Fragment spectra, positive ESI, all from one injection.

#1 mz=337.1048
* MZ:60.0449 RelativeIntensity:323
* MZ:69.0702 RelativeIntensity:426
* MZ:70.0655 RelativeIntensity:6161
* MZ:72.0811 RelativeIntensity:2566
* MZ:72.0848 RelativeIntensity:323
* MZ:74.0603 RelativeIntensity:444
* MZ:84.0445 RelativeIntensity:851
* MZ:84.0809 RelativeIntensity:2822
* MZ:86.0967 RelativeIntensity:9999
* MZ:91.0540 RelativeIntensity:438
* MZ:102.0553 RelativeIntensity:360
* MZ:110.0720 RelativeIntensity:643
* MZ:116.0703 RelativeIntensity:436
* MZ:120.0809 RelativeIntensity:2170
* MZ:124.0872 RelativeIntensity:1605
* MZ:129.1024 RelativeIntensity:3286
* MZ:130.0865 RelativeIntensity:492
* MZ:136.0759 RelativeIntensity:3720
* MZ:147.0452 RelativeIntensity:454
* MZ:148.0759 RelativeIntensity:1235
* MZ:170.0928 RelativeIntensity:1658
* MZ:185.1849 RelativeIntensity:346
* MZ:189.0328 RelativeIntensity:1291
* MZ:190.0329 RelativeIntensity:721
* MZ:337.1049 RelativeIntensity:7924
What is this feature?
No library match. Ranked ion formulas (unconfirmed): C16H13N6O3+ 0.26. Fragments with one fitting formula: 136.0759 C8H10NO+, 86.0967 C5H12N+, 84.0809 C5H10N+, 72.0811 C4H10N+, 70.0655 C4H8N+. Possible markers: 136.0759 (tyrosine immonium), 86.0967 (leucine or isoleucine immonium), 84.0809 (lysine or pipecolate immonium). Retention time: 1.9 min.

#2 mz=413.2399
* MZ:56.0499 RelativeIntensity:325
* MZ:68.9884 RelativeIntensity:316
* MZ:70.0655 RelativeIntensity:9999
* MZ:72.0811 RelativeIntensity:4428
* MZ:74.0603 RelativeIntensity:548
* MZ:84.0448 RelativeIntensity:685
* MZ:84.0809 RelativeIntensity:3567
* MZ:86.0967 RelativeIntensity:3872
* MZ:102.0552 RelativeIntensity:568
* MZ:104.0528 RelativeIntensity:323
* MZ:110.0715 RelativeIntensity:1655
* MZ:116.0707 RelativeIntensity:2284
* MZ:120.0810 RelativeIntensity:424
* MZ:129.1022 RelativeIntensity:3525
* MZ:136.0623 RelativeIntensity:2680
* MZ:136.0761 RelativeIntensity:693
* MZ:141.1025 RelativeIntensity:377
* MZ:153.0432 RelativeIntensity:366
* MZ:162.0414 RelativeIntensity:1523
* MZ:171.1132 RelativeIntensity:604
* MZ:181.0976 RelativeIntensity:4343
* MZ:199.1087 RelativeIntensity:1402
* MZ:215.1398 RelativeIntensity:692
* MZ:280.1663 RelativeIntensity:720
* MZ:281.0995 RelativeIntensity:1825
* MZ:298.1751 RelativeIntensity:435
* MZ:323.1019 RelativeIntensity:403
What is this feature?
Main product ions: 181.0976 C9H13N2O2+, 116.0707 C5H10NO2+, 86.0967 C5H12N+, 84.0809 C5H10N+, 72.0811 C4H10N+, 70.0655 C4H8N+. C19H33N4O6+; most likely C19H32N4O6 as [M+H]+. No structure assigned. (p = 0.70). Retention time: 1.9 min.
Ranked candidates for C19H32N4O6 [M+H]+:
  CC(C)C(NC(=O)C(NC(=O)C1CCCN1)C(C)O)C(=O)N1CCCC1C(=O)O (in silico) 13%
  something else 87%

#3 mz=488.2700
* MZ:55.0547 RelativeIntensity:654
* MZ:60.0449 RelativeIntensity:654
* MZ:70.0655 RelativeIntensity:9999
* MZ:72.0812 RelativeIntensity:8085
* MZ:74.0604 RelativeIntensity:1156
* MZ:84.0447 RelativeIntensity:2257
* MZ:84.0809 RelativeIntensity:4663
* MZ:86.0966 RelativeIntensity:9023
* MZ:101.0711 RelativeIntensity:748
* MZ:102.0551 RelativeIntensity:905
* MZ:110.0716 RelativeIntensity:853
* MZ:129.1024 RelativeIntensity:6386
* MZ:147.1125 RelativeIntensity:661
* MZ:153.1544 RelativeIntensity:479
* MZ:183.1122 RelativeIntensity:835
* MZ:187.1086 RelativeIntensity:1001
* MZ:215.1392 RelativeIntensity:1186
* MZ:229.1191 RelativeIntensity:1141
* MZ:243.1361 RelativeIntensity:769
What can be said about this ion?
Assigned ions: 86.0966 C5H12N+, 72.0812 C4H10N+, 70.0655 C4H8N+. Tentative composition C21H38N5O8+. (p = 0.68). Retention time: 1.9 min.

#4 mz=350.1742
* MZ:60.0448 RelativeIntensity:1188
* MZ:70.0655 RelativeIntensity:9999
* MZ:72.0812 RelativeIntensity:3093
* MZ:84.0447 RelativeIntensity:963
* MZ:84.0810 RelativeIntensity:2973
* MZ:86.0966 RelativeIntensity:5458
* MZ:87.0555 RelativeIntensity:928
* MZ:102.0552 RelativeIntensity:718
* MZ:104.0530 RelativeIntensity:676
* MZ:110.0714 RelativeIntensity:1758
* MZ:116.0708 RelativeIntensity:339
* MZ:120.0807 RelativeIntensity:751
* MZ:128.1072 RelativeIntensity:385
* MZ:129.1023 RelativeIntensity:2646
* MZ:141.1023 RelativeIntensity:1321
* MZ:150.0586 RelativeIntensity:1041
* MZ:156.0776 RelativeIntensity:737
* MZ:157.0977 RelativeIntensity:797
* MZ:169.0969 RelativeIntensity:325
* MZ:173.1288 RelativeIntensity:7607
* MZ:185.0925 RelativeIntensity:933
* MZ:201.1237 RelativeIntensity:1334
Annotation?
C14H28N3O5S+; most likely C14H27N3O5S as [M+H]+. No structure assigned. Class: Carboxylic acids and derivatives. (p = 0.98). Retention time: 2.0 min.
Ranked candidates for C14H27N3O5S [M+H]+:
  Ser-Ile-Met, CCC(C)C(NC(=O)C(N)CO)C(=O)NC(CCSC)C(=O)O 30%
  Ser-Leu-Met, CSCCC(NC(=O)C(CC(C)C)NC(=O)C(N)CO)C(=O)O 16%
  something else 54%

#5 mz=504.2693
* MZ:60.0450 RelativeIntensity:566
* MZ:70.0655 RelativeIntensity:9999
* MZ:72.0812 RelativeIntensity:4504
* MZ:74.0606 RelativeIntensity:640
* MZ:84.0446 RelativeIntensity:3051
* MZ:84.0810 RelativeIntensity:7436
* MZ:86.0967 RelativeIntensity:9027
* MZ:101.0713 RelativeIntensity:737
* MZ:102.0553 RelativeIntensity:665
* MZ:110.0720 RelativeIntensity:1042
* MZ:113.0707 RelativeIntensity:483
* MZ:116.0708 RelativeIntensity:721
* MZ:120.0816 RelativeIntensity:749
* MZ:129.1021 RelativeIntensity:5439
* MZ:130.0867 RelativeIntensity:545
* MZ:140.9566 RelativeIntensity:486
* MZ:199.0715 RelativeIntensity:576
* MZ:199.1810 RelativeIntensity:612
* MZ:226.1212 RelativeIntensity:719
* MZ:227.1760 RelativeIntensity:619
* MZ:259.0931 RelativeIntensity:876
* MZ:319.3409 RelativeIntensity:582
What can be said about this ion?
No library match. Formula: undetermined. Fragments with one fitting formula: 86.0967 C5H12N+, 84.0810 C5H10N+, 84.0446 C4H6NO+, 72.0812 C4H10N+, 70.0655 C4H8N+. Possible markers: 86.0967 (leucine or isoleucine immonium), 84.0810 (lysine or pipecolate immonium), 84.0446 (glutamate or glutamine fragment). Retention time: 2.0 min.

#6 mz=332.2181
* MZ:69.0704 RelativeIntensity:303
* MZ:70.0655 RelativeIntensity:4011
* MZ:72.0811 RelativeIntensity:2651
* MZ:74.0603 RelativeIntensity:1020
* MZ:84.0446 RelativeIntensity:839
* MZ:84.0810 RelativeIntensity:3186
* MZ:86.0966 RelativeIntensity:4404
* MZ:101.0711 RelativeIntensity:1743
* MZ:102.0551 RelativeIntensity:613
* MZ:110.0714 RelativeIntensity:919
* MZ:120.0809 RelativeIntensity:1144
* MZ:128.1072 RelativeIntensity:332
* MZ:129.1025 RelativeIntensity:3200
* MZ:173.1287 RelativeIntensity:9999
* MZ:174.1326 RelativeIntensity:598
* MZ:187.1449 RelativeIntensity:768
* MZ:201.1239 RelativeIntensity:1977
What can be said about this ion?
C15H30N3O5+; most likely C15H29N3O5 as [M+H]+. No structure assigned. (p = 0.97). Retention time: 2.0 min.
Ranked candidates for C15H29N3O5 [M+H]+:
  Thr-Val-Ile, CCC(C)C(NC(=O)C(NC(=O)C(N)C(C)O)C(C)C)C(=O)O 30%
  Thr-Val-Leu, CC(C)CC(NC(=O)C(NC(=O)C(N)C(C)O)C(C)C)C(=O)O 11%
  something else 59%

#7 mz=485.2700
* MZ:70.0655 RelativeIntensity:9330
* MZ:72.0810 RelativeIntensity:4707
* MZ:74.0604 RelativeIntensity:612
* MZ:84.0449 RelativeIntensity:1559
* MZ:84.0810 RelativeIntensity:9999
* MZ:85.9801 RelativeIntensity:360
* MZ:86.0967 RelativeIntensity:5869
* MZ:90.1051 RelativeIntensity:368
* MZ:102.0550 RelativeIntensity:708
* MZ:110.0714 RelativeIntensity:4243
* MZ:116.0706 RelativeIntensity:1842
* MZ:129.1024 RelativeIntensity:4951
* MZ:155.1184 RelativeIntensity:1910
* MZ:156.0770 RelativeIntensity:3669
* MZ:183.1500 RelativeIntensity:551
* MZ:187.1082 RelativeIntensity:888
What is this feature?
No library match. Formula: undetermined. Fragments with one fitting formula: 110.0714 C5H8N3+, 86.0967 C5H12N+, 84.0810 C5H10N+, 72.0810 C4H10N+, 70.0655 C4H8N+. Possible markers: 110.0714 (histidine immonium), 86.0967 (leucine or isoleucine immonium), 84.0810 (lysine or pipecolate immonium). Retention time: 2.0 min.

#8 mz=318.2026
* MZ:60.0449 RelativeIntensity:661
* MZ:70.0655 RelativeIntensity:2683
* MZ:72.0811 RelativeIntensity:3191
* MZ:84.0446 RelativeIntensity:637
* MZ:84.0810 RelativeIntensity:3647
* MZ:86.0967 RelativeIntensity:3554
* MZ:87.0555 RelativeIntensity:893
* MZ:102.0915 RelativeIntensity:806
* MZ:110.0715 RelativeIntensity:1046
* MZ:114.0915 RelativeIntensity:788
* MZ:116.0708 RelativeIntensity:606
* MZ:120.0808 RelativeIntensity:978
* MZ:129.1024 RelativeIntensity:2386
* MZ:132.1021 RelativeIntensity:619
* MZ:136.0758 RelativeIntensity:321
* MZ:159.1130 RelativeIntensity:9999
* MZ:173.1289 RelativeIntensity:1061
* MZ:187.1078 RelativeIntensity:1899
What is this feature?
Peaks explained: 159.1130 C7H15N2O2+, 84.0810 C5H10N+. [M+H]+ of C14H27N3O5; a weak lead is Ser-Val-Leu, CC(C)CC(NC(=O)C(NC(=O)C(N)CO)C(C)C)C(=O)O or something close to it. (p = 0.51). Retention time: 2.0 min.
Ranked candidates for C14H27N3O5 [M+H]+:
  Ser-Val-Ile, CCC(C)C(NC(=O)C(NC(=O)C(N)CO)C(C)C)C(=O)O 20%
  Ser-Val-Leu, CC(C)CC(NC(=O)C(NC(=O)C(N)CO)C(C)C)C(=O)O 15%
  Ser-Leu-Val, CC(C)CC(NC(=O)C(N)CO)C(=O)NC(C(=O)O)C(C)C 7%
  something else 58%

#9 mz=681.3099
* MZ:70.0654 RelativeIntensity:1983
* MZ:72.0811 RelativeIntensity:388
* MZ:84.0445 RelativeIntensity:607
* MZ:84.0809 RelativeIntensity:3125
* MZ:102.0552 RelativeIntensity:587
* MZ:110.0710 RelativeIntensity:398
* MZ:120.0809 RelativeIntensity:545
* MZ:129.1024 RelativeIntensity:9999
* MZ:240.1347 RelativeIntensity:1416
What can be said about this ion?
Tentative composition C30H45N6O12+. This scan alone may not settle the call. (p = 0.82). Retention time: 2.1 min.

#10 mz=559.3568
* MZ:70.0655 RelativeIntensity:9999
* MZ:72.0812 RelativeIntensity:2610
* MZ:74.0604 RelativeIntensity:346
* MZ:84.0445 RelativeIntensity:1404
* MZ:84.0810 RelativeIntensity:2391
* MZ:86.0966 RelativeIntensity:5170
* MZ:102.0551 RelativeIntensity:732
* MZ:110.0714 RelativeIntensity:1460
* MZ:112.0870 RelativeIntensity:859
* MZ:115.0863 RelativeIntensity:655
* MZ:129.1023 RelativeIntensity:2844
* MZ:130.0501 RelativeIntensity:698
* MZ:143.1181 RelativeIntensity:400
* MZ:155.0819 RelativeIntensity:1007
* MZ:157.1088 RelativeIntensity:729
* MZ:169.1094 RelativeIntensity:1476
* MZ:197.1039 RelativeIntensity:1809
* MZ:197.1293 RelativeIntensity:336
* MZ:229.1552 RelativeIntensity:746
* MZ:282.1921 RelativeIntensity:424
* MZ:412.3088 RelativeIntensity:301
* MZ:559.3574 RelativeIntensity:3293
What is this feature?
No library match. Formula: undetermined. Fragments with one fitting formula: 110.0714 C5H8N3+, 86.0966 C5H12N+, 84.0810 C5H10N+, 72.0812 C4H10N+, 70.0655 C4H8N+. Possible markers: 86.0966 (leucine or isoleucine immonium), 84.0810 (lysine or pipecolate immonium), 70.0655 (proline immonium). Retention time: 2.2 min.

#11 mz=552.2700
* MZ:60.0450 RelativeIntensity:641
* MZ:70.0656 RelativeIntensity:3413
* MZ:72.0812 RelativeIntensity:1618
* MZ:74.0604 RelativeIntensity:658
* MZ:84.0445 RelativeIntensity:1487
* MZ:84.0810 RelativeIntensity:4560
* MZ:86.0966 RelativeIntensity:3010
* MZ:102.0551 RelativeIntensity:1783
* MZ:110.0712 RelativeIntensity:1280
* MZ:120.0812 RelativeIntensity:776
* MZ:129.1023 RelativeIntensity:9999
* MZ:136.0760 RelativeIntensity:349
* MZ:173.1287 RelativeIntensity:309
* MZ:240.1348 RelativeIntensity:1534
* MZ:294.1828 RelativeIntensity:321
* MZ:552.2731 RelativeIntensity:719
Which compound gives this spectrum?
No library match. Ranked ion formulas (unconfirmed): C30H38N3O7+ 0.14. Fragments with one fitting formula: 102.0551 C4H8NO2+, 86.0966 C5H12N+, 84.0810 C5H10N+, 72.0812 C4H10N+, 70.0656 C4H8N+. Possible markers: 86.0966 (leucine or isoleucine immonium), 84.0810 (lysine or pipecolate immonium), 70.0656 (proline immonium). Retention time: 2.2 min.

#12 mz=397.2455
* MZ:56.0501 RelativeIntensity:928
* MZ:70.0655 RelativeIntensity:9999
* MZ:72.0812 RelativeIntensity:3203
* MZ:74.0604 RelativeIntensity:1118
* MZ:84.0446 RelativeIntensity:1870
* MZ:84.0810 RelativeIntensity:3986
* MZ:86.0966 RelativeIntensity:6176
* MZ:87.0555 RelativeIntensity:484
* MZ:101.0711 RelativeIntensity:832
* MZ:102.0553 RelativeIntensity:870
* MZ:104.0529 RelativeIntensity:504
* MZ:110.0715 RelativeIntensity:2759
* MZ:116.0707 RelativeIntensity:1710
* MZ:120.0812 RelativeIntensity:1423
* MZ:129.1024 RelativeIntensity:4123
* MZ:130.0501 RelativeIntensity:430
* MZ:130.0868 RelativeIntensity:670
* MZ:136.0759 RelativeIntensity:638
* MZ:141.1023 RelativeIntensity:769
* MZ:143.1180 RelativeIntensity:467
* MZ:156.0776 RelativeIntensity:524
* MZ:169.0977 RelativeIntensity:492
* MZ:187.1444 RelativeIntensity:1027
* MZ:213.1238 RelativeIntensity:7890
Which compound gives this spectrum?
C19H33N4O5+; most likely C19H32N4O5 as [M+H]+. No structure assigned. (p = 0.73). Retention time: 2.2 min.

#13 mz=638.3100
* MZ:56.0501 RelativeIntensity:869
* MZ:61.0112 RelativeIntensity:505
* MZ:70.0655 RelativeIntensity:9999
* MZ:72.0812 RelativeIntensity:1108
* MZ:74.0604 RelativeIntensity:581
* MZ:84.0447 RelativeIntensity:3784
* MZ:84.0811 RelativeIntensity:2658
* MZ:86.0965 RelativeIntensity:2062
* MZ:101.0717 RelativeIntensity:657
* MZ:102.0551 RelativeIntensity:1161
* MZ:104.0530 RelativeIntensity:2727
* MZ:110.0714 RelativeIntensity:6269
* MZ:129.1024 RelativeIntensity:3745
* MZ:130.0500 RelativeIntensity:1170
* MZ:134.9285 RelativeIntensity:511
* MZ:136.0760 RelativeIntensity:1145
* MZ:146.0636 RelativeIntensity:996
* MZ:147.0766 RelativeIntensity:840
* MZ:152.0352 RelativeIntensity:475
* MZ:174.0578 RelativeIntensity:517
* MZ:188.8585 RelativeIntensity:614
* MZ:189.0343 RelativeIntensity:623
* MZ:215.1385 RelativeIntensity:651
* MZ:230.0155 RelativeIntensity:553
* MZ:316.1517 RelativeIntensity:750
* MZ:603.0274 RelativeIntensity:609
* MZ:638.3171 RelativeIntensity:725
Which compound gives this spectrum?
Tentative composition C26H45N7NaO10+. This ion alone may not settle the call. (p = 0.59). Retention time: 2.2 min.

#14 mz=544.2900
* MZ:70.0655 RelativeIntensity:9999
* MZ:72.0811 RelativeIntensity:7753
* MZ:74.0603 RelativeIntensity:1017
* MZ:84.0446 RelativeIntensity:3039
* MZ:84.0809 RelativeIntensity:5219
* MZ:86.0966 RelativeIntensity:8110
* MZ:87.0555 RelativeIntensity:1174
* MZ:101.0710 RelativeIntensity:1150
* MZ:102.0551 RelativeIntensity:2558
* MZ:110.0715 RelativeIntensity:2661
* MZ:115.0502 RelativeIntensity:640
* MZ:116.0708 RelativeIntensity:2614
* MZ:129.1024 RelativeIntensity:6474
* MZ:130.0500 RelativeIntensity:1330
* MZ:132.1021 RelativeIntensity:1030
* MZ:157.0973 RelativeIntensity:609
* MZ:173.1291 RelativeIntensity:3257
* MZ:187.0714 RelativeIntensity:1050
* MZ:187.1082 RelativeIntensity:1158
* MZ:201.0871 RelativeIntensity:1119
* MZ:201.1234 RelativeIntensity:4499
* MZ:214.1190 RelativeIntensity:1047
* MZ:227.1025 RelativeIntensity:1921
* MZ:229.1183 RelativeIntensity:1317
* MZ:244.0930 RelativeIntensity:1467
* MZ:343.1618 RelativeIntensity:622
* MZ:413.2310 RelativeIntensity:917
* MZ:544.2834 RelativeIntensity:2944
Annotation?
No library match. Formula: undetermined. Fragments with one fitting formula: 173.1291 C8H17N2O2+, 86.0966 C5H12N+, 84.0809 C5H10N+, 72.0811 C4H10N+, 70.0655 C4H8N+. Possible markers: 86.0966 (leucine or isoleucine immonium), 84.0809 (lysine or pipecolate immonium), 70.0655 (proline immonium). Retention time: 2.2 min.

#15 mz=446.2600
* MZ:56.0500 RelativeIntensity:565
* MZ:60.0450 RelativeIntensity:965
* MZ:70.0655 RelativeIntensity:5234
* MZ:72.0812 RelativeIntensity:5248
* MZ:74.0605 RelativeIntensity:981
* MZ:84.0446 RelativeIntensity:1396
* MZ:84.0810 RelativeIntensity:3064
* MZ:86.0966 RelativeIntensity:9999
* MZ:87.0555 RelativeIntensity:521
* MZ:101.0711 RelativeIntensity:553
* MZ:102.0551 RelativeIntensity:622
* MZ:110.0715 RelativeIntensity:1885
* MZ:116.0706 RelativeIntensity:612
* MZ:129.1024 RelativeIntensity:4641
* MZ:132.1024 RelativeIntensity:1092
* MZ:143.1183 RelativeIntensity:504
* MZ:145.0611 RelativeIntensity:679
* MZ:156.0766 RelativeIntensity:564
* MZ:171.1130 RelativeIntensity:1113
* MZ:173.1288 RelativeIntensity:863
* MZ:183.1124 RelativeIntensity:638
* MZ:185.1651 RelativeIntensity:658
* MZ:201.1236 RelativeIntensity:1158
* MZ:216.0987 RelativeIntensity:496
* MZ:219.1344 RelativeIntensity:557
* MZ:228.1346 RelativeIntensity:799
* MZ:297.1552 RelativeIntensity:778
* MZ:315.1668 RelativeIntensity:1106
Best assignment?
C19H36N5O7+; most likely C19H35N5O7 as [M+H]+. No structure assigned. Class: Polypeptides. This scan alone may not settle the call. (p = 0.91). Retention time: 2.2 min.

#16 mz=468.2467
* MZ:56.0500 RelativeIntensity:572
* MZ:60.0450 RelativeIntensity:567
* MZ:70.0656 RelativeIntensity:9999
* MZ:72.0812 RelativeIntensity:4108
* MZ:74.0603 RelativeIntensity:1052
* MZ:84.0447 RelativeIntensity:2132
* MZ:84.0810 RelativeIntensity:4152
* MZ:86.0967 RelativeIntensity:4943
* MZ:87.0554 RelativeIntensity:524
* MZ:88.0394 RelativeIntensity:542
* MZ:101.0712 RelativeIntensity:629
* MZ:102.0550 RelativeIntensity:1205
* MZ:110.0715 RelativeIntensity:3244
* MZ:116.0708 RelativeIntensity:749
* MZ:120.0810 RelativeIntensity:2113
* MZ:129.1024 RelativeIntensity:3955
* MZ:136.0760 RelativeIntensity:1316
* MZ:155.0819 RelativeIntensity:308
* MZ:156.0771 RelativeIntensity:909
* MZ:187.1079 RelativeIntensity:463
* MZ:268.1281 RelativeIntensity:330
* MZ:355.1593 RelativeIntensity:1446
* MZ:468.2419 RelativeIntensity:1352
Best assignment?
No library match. Formula: undetermined. Fragments with one fitting formula: 110.0715 C5H8N3+, 86.0967 C5H12N+, 84.0810 C5H10N+, 72.0812 C4H10N+, 70.0656 C4H8N+. Possible markers: 110.0715 (histidine immonium), 86.0967 (leucine or isoleucine immonium), 84.0810 (lysine or pipecolate immonium). Retention time: 2.3 min.

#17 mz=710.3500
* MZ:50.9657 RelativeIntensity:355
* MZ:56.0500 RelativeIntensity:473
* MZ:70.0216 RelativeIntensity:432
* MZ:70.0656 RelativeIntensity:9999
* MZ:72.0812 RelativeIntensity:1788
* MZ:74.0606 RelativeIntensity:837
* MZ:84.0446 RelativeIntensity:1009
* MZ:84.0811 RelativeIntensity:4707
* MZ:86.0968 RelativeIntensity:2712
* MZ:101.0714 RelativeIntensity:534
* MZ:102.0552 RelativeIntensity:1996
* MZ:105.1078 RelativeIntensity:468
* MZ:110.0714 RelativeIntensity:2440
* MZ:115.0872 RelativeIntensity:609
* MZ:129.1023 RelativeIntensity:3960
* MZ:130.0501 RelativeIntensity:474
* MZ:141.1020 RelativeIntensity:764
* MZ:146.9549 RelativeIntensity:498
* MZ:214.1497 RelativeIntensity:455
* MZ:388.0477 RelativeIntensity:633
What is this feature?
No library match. Formula: undetermined. Fragments with one fitting formula: 110.0714 C5H8N3+, 102.0552 C4H8NO2+, 86.0968 C5H12N+, 84.0811 C5H10N+, 70.0656 C4H8N+. Possible markers: 110.0714 (histidine immonium), 86.0968 (leucine or isoleucine immonium), 84.0811 (lysine or pipecolate immonium). Retention time: 2.4 min.

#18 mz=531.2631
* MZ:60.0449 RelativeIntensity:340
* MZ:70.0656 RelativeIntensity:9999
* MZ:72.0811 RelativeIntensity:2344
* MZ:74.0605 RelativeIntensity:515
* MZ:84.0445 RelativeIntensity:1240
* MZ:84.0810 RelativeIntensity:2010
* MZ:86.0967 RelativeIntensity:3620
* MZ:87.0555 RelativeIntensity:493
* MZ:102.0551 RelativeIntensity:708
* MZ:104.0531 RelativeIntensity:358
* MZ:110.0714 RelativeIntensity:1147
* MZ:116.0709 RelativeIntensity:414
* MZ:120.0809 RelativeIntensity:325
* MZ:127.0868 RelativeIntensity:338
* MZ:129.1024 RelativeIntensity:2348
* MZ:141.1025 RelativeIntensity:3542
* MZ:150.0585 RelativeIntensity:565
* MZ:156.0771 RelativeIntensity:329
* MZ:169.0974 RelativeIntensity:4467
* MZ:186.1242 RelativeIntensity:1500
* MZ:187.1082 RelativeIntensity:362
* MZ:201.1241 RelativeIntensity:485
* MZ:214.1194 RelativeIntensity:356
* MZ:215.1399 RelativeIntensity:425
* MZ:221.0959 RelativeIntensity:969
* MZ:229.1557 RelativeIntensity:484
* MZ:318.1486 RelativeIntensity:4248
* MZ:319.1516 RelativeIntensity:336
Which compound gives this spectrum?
Tentative composition C22H39N6O7S+. (p = 0.70). Retention time: 2.4 min.
Ranked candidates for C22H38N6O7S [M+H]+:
  CSCCC(NC(=O)C(C)NC(=O)C1CCCN1C(=O)C(NC(=O)C(N)CC(N)=O)C(C)C)C(=O)O (in silico) 17%
  something else 83%

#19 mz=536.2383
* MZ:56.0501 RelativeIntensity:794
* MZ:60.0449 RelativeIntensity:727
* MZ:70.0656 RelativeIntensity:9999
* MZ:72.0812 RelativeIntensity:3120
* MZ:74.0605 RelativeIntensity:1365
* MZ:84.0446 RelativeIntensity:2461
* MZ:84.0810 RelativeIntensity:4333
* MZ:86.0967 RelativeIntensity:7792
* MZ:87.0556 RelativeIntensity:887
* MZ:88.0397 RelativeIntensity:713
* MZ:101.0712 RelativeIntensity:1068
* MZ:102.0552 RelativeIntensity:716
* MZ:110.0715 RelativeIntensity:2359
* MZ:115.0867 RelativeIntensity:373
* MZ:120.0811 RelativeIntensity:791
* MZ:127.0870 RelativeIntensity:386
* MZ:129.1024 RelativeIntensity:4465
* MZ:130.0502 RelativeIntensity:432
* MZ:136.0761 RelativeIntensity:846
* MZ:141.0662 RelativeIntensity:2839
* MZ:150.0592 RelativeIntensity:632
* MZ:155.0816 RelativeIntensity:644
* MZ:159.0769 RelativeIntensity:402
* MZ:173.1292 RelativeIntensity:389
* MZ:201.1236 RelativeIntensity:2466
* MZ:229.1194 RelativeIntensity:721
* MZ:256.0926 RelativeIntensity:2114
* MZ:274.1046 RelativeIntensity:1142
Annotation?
Tentative composition C21H38N5O9S+. (p = 0.82). Retention time: 2.4 min.

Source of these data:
Organism or sample type: Mus musculus
Acquired on: Q Exactive
Method: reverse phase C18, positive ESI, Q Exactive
Material: duodenum
Extract: methanol-water (1:1)
Title: ABX 3D Mouse Plates 1-16
